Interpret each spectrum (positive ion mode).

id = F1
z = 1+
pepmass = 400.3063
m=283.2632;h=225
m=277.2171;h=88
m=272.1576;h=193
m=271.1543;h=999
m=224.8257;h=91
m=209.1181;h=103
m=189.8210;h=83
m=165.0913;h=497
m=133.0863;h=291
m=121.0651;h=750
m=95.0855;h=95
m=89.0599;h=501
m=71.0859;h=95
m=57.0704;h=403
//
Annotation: Likely Triton X-45(n=4), CC(C)(C)CC(C)(C)c1ccc(OCCOCCOCCOCCO)cc1 (C22H38O5, [M+NH4]+). Likely class: Benzene and substituted derivatives. Estimated probability 0.76. Eluted at 331 s.
Ranked candidates for C22H38O5 [M+NH4]+: 0.76 Triton X-45(n=4), CC(C)(C)CC(C)(C)c1ccc(OCCOCCOCCOCCO)cc1 | 0.24 not listed

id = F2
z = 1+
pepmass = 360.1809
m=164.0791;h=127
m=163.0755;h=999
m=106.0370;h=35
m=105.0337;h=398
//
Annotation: [M+NH4]+ of C20H22O5; best candidate, uncertain: Di(propylene glycol) dibenzoate, CC(COCC(C)OC(=O)c1ccccc1)OC(=O)c1ccccc1. Likely class: Benzene and substituted derivatives. Estimated probability 0.63. Eluted at 336 s.
Ranked candidates for C20H22O5 [M+NH4]+: 0.63 Di(propylene glycol) dibenzoate, CC(COCC(C)OC(=O)c1ccccc1)OC(=O)c1ccccc1 | 0.14 2-(2-benzoyloxypropoxy)propyl benzoate, CC(COC(=O)c1ccccc1)OCC(C)OC(=O)c1ccccc1 | 0.06 2-(1-benzoyloxypropan-2-yloxy)propyl benzoate, CC(COC(=O)c1ccccc1)OC(C)COC(=O)c1ccccc1 | 0.04 3-(3-benzoyloxypropoxy)propyl benzoate, O=C(OCCCOCCCOC(=O)c1ccccc1)c1ccccc1 | 0.13 not listed

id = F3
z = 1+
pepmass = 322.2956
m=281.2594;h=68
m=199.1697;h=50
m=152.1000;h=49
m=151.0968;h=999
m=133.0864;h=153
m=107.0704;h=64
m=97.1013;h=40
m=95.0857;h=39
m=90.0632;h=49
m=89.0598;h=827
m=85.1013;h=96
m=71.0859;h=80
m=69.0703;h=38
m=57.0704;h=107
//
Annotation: Likely 2-[2-(2-undecoxyethoxy)ethoxy]ethanol, CCCCCCCCCCCOCCOCCOCCO or a close isomer (C17H36O4, [M+NH4]+). Likely class: Organooxygen compounds. Estimated probability 0.70. Eluted at 338 s.
Ranked candidates for C17H36O4 [M+NH4]+: 0.70 2-[2-(2-undecoxyethoxy)ethoxy]ethanol, CCCCCCCCCCCOCCOCCOCCO | 0.30 not listed

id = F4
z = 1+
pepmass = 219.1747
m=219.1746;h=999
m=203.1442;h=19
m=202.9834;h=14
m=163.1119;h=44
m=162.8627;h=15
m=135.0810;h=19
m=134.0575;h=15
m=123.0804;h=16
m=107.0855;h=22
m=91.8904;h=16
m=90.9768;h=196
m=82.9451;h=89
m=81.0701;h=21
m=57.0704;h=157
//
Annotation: Neutral losses: C4H8 to 163.1119. Best ion formula, uncertain: C15H23O+. Eluted at 338 s.

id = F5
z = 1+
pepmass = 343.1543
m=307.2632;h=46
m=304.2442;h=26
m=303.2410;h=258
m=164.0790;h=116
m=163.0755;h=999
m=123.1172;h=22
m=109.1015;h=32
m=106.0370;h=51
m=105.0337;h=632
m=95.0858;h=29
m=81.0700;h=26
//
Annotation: Fragments: 163.0755 C10H11O2+, 105.0337 C7H5O+. [M+H]+ of C20H22O5; best candidate, uncertain: Di(propylene glycol) dibenzoate, CC(COCC(C)OC(=O)c1ccccc1)OC(=O)c1ccccc1. Likely class: Benzene and substituted derivatives. Estimated probability 0.60. Eluted at 336 s.
Ranked candidates for C20H22O5 [M+H]+: 0.60 Di(propylene glycol) dibenzoate, CC(COCC(C)OC(=O)c1ccccc1)OC(=O)c1ccccc1 | 0.11 2-(2-benzoyloxypropoxy)propyl benzoate, CC(COC(=O)c1ccccc1)OCC(C)OC(=O)c1ccccc1 | 0.10 3-(3-benzoyloxypropoxy)propyl benzoate, O=C(OCCCOCCCOC(=O)c1ccccc1)c1ccccc1 | 0.09 2-(1-benzoyloxypropan-2-yloxy)propyl benzoate, CC(COC(=O)c1ccccc1)OC(C)COC(=O)c1ccccc1 | 0.10 not listed

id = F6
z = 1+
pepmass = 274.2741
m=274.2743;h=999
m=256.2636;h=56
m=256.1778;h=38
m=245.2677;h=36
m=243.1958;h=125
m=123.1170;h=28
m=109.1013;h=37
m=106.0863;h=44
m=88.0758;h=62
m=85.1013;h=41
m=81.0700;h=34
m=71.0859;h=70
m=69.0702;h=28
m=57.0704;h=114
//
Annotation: Neutral losses: H2O to 256.2636. The ion is C16H36NO2+. Estimated probability 0.95. Eluted at 342 s.
Ranked candidates for C16H32O2 [M+NH4]+: 0.30 Palmitic acid, CCCCCCCCCCCCCCCC(=O)O | 0.70 not listed

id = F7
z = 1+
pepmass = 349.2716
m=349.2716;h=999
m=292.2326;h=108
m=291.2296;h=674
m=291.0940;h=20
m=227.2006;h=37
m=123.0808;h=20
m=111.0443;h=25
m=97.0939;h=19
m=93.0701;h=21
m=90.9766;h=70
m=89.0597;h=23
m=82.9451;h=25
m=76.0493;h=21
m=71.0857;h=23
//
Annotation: Candidate ion formulas, none certain: C20H38NaO3+ (score 0.14, explains 60%). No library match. Eluted at 332 s.

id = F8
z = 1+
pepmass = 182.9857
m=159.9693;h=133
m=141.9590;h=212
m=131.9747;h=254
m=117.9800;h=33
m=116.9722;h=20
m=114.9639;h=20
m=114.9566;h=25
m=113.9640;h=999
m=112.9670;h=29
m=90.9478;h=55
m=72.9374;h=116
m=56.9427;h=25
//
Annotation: Likely inorganic or metal-containing ion. Estimated probability 0.80. Eluted at 345 s.

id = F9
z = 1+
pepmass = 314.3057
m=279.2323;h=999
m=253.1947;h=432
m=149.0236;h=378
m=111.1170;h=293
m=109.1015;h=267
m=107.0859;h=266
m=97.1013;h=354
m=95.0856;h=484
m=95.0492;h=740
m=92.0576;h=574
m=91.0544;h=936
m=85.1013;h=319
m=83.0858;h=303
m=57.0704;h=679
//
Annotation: Best ion formula, uncertain: C19H40NO2+. Estimated probability 0.84. Eluted at 341 s.

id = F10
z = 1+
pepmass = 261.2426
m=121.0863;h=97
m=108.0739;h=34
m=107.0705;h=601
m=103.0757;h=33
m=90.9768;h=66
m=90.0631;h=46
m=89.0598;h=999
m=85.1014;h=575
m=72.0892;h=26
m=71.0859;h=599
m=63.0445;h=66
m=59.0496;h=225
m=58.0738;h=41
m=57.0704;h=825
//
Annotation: Fragments: 121.0863 C5H13O3+, 107.0705 C4H11O3+, 85.1014 C6H13+, 71.0859 C5H11+, 59.0496 C3H7O+, 57.0704 C4H9+. Likely 2-(2-undecoxyethoxy)ethanol, CCCCCCCCCCCOCCOCCO or a close isomer (C15H32O3, [M+H]+). Likely class: Organooxygen compounds. Estimated probability 0.73. Eluted at 345 s.
Ranked candidates for C15H32O3 [M+H]+: 0.73 2-(2-undecoxyethoxy)ethanol, CCCCCCCCCCCOCCOCCO | 0.27 not listed

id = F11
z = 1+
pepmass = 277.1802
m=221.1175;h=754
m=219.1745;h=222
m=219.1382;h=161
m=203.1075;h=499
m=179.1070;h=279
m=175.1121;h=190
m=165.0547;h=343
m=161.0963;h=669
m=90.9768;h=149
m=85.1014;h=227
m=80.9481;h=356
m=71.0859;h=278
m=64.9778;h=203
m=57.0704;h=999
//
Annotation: Neutral losses: C4H8 to 221.1175. C17H25O3+; most likely C17H24O3 as [M+H]+. No structure assigned. Estimated probability 0.85. Eluted at 329 s.

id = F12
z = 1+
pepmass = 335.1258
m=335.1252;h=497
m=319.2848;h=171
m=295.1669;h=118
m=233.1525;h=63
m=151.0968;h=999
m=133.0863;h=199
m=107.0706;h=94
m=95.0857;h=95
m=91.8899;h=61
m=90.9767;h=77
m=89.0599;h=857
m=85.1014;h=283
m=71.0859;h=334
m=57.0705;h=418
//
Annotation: The ion is C19H20NaO4+. Likely class: Benzene and substituted derivatives. This ion alone may not settle the call. Estimated probability 0.98. Eluted at 343 s.

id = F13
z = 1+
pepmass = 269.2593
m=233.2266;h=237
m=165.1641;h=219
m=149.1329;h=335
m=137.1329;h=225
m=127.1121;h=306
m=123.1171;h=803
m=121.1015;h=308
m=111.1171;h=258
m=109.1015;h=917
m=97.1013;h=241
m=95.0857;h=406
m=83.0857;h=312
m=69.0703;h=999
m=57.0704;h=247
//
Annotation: Best ion formula, uncertain: C16H33N2O+. Estimated probability 0.65. Eluted at 345 s.

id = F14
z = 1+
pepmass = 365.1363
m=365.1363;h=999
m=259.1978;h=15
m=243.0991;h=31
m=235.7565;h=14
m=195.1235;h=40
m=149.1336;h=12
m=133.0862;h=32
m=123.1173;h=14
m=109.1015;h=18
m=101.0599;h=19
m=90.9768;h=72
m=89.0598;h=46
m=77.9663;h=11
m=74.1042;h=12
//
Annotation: The ion is C20H22NaO5+. This ion alone may not settle the call. Estimated probability 0.94. Eluted at 335 s.

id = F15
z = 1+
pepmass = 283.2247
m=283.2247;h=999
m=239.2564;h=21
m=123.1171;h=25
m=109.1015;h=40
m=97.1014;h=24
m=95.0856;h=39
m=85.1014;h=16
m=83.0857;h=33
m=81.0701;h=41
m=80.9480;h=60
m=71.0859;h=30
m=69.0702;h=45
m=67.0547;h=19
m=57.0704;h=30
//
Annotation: Likely inorganic or metal-containing ion. This scan alone may not settle the call. Estimated probability 0.78. Eluted at 345 s.

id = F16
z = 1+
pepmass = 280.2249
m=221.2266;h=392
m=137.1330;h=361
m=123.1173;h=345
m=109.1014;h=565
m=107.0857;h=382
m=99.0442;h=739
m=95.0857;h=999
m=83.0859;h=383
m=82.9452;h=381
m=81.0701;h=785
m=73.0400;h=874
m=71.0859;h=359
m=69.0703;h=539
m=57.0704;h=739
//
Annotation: C15H31NNaO2+; most likely C15H31NO2 as [M+Na]+. No structure assigned. This ion alone may not settle the call. Estimated probability 0.71. Eluted at 329 s.

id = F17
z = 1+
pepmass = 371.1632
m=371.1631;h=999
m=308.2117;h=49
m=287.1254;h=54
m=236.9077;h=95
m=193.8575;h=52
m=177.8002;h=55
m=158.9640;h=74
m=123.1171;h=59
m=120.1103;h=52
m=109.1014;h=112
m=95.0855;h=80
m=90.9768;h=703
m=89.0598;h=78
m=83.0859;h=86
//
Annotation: Small ions: 109.1014 C8H13+, 95.0855 C7H11+, 83.0859 C6H11+. Formula: undetermined. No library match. Eluted at 342 s.

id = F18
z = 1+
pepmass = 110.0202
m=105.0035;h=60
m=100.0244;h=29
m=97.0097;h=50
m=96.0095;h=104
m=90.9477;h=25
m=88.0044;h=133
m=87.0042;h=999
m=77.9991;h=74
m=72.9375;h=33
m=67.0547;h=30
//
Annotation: Probably not a sample metabolite as such: magnesium adduct ion, MgC2H4N3O+. This scan alone may not settle the call. Estimated probability 0.89. Eluted at 339 s.

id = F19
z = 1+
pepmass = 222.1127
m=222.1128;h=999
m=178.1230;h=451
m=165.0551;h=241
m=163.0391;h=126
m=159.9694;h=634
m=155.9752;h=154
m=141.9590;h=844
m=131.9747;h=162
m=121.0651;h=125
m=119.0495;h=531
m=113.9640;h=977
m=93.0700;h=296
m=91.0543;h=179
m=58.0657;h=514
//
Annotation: Neutral losses: CO2 to 178.1230, C3H9N to 163.0391, C5H7NO3 to 93.0700. Best ion formula, uncertain: C12H16NO3+. Eluted at 342 s.

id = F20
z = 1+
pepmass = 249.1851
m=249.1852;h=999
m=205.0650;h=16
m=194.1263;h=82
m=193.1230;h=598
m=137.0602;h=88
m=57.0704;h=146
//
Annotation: Neutral losses: C4H8 to 193.1230. Likely 3',5'-Bis(tert-butyl)-4'-hydroxyacetophenone, CC(=O)c1cc(C(C)(C)C)c(O)c(C(C)(C)C)c1 (C16H24O2, [M+H]+). Estimated probability 0.75. Eluted at 326 s.
Ranked candidates for C16H24O2 [M+H]+: 0.75 3',5'-Bis(tert-butyl)-4'-hydroxyacetophenone, CC(=O)c1cc(C(C)(C)C)c(O)c(C(C)(C)C)c1 | 0.03 1-(3,5-ditert-butyl-2-hydroxyphenyl)ethanone, CC(=O)c1cc(C(C)(C)C)cc(C(C)(C)C)c1O | 0.03 7-tert-butyl-2,2,8-trimethyl-3,4-dihydrochromen-6-ol, Cc1c2c(cc(O)c1C(C)(C)C)CCC(C)(C)O2 | 0.19 not listed

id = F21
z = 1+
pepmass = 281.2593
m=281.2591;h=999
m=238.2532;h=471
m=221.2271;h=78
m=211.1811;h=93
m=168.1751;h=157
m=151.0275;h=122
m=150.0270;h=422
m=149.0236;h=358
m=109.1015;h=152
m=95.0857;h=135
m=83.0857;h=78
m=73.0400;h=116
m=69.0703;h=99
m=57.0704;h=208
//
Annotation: Neutral losses: HNCO to 238.2532. Best ion formula, uncertain: C17H33N2O+. This scan alone may not settle the call. Estimated probability 0.71. Eluted at 344 s.

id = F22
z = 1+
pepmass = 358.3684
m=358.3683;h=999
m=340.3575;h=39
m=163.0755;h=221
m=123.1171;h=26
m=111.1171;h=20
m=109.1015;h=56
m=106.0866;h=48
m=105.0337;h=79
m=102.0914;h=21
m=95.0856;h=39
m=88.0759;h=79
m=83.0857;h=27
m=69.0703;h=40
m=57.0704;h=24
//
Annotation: Neutral losses: H2O to 340.3575. The ion is C22H48NO2+. This scan alone may not settle the call. Estimated probability 0.98. Eluted at 340 s.
Ranked candidates for C22H44O2 [M+NH4]+: 0.30 behenic-acid, CCCCCCCCCCCCCCCCCCCCCC(=O)O | 0.70 not listed

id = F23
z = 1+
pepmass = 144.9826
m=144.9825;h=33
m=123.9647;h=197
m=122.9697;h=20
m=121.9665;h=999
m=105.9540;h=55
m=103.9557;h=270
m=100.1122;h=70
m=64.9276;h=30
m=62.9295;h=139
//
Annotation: Likely inorganic or metal-containing ion. Estimated probability 0.80. Eluted at 333 s.

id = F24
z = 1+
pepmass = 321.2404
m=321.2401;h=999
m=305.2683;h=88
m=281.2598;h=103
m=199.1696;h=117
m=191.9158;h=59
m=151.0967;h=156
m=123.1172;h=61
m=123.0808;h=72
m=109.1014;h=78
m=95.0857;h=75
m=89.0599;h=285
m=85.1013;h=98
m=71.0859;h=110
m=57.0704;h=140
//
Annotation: Best ion formula, uncertain: C18H34NaO3+. This ion alone may not settle the call. Eluted at 333 s.

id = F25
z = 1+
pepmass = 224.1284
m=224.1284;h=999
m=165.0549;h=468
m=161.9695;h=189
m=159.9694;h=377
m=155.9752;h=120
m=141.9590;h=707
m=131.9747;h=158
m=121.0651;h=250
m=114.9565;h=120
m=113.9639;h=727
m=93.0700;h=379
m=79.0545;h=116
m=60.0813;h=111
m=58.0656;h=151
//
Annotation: Neutral losses: C3H9N to 165.0549. The ion is C12H18NO3+. Some main peaks are unassigned, so the spectrum may be mixed. Eluted at 335 s.

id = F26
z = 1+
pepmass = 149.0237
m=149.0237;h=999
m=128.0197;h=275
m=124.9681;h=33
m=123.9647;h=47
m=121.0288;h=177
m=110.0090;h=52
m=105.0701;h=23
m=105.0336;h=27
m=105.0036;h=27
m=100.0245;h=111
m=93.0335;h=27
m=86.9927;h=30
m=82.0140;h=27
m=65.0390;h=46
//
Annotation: Neutral losses: CO to 121.0288. The ion is C8H5O3+. May be an in-source fragment. Eluted at 343 s.

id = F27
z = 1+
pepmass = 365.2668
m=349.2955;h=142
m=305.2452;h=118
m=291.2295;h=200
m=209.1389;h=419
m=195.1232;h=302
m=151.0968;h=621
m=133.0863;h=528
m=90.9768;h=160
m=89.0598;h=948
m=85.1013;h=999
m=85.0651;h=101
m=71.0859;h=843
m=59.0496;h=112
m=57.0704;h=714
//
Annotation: Neutral losses: C2H4O2 to 305.2452. Best ion formula, uncertain: C20H38NaO4+. This ion alone may not settle the call. Estimated probability 0.75. Eluted at 341 s.

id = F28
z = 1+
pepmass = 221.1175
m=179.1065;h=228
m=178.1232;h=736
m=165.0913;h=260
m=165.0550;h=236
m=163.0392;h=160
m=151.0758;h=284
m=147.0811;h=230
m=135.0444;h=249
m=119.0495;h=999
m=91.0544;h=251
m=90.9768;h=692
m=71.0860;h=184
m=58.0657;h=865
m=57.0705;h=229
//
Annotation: Neutral losses: C2H2O to 179.1065, C4H8 to 165.0550. Assigned ions: 165.0913 C10H13O2+, 151.0758 C9H11O2+, 119.0495 C8H7O+, 91.0544 C7H7+. C13H17O3+; most likely C13H16O3 as [M+H]+. No structure assigned. Estimated probability 0.81. Eluted at 330 s.

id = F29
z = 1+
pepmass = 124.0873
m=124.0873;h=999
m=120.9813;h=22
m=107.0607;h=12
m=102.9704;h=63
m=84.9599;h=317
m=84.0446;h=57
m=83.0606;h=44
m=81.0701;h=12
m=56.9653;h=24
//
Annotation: Best ion formula, uncertain: C6H10N3+. The call may need more than this one scan. Eluted at 339 s.

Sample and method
This injection: blank injection
Repository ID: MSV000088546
